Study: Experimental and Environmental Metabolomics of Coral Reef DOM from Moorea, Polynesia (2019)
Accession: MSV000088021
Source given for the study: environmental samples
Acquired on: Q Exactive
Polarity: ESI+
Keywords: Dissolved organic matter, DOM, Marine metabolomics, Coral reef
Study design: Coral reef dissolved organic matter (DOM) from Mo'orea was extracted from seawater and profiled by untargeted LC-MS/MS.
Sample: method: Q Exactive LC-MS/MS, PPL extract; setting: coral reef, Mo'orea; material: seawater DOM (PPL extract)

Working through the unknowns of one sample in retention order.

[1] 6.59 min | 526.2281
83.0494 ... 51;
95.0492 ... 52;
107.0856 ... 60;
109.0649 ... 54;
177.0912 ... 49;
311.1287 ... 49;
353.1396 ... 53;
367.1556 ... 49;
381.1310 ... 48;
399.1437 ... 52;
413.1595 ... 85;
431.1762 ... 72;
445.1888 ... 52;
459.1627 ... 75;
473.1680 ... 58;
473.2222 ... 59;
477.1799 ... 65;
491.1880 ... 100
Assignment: Ion formula probably C25H36NO11+. This spectrum alone may not be enough to confirm it.

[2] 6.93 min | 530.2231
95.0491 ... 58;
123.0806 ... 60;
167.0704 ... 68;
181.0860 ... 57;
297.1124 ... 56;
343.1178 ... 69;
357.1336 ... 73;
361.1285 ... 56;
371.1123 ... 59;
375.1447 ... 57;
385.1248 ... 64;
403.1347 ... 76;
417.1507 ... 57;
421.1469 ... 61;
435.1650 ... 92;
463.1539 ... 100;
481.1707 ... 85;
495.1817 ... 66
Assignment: Ion formula probably C24H36NO12+. Confidence 0.67.
Fragment ions: m/z 95.0491 C6H7O+; m/z 123.0806 C8H11O+; m/z 167.0704 C9H11O3+; m/z 181.0860 C10H13O3+; m/z 435.1650 C22H27O9+ (loss of C2H9NO3); m/z 481.1707 C23H29O11+ (loss of CH7NO)

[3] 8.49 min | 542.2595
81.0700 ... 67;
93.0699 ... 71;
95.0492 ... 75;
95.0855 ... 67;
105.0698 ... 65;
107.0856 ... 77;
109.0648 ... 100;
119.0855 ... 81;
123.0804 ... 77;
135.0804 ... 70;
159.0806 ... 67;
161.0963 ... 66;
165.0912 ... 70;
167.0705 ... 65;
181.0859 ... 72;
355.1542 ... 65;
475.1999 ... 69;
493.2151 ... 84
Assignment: Ion formula probably C26H40NO11+. Confidence 0.66.
Fragment ions: m/z 81.0700 C6H9+; m/z 93.0699 C7H9+; m/z 95.0492 C6H7O+; m/z 95.0855 C7H11+; m/z 105.0698 C8H9+; m/z 107.0856 C8H11+; m/z 109.0648 C7H9O+; m/z 119.0855 C9H11+; m/z 123.0804 C8H11O+; m/z 135.0804 C9H11O+; m/z 159.0806 C11H11O+; m/z 161.0963 C11H13O+; m/z 165.0912 C10H13O2+; m/z 167.0705 C9H11O3+; m/z 181.0859 C10H13O3+

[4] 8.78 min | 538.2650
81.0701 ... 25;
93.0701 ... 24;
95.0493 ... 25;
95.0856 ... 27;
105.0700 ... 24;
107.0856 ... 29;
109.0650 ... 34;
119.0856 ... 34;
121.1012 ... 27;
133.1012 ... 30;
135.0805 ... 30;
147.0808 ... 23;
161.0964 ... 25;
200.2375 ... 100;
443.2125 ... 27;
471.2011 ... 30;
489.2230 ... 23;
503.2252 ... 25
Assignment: Ion formula probably C27H40NO10+. Confidence 0.72.
Fragment ions: m/z 81.0701 C6H9+; m/z 93.0701 C7H9+; m/z 95.0493 C6H7O+; m/z 95.0856 C7H11+; m/z 105.0700 C8H9+; m/z 107.0856 C8H11+; m/z 109.0650 C7H9O+; m/z 119.0856 C9H11+; m/z 121.1012 C9H13+; m/z 133.1012 C10H13+; m/z 135.0805 C9H11O+; m/z 147.0808 C10H11O+; m/z 161.0964 C11H13O+; m/z 200.2375 C13H30N+; m/z 471.2011 C26H31O8+ (loss of CH9NO2)

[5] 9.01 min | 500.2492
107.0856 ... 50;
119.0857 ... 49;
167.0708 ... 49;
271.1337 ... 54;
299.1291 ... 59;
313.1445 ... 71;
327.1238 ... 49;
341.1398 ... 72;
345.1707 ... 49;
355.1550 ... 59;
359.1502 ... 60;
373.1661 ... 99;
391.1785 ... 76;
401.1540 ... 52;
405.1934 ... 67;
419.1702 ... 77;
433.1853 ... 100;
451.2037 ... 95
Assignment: Likely formula C24H34O10 ([M+NH4]+, ion C24H38NO10+). Confidence 0.86.
Fragment ions: m/z 107.0856 C8H11+; m/z 119.0857 C9H11+; m/z 167.0708 C9H11O3+; m/z 271.1337 C17H19O3+; m/z 355.1550 C21H23O5+; m/z 419.1702 C22H27O8+ (loss of C2H11NO2); m/z 433.1853 C23H29O8+ (loss of CH9NO2)

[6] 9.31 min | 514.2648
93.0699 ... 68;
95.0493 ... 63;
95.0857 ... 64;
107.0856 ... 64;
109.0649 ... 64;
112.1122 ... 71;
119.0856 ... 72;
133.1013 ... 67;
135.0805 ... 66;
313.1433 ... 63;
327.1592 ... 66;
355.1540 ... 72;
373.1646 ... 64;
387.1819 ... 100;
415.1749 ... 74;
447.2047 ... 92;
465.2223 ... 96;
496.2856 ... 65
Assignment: Ion formula probably C25H40NO10+. Confidence 0.57.
Fragment ions: m/z 93.0699 C7H9+; m/z 95.0493 C6H7O+; m/z 95.0857 C7H11+; m/z 107.0856 C8H11+; m/z 109.0649 C7H9O+; m/z 119.0856 C9H11+; m/z 133.1013 C10H13+; m/z 135.0805 C9H11O+; m/z 415.1749 C23H27O7+ (loss of C2H13NO3)

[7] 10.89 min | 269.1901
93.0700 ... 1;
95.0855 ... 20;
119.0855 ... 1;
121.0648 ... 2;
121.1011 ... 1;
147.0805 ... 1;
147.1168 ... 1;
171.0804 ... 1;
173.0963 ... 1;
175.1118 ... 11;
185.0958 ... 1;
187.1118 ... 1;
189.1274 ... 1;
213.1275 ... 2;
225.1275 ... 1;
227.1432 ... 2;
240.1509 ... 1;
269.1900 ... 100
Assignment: Ion formula probably C19H25O+. This spectrum alone may not be enough to confirm it. Confidence 0.84.
Fragment ions: m/z 95.0855 C7H11+; m/z 119.0855 C9H11+; m/z 121.0648 C8H9O+; m/z 147.0805 C10H11O+; m/z 147.1168 C11H15+; m/z 173.0963 C12H13O+ (loss of C7H12); m/z 175.1118 C12H15O+ (loss of C7H10); m/z 187.1118 C13H15O+ (loss of C6H10); m/z 189.1274 C13H17O+ (loss of C6H8); m/z 213.1275 C15H17O+ (loss of C4H8); m/z 227.1432 C16H19O+ (loss of C3H6); m/z 269.1900 precursor

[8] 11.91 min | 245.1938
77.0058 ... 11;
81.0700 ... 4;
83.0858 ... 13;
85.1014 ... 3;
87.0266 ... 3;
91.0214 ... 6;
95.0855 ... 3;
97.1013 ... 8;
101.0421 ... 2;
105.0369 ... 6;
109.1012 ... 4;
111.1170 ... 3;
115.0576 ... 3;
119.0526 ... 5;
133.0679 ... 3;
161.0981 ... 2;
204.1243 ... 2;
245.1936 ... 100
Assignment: Likely formula C14H28OS ([M+H]+, ion C14H29OS+). Confidence 0.88.
Fragment ions: m/z 77.0058 C2H5OS+; m/z 81.0700 C6H9+; m/z 83.0858 C6H11+; m/z 85.1014 C6H13+; m/z 87.0266 C4H7S+; m/z 91.0214 C3H7OS+; m/z 95.0855 C7H11+; m/z 97.1013 C7H13+; m/z 101.0421 C5H9S+; m/z 105.0369 C4H9OS+; m/z 109.1012 C8H13+; m/z 111.1170 C8H15+; m/z 115.0576 C6H11S+; m/z 119.0526 C5H11OS+; m/z 133.0679 C6H13OS+; m/z 245.1936 precursor
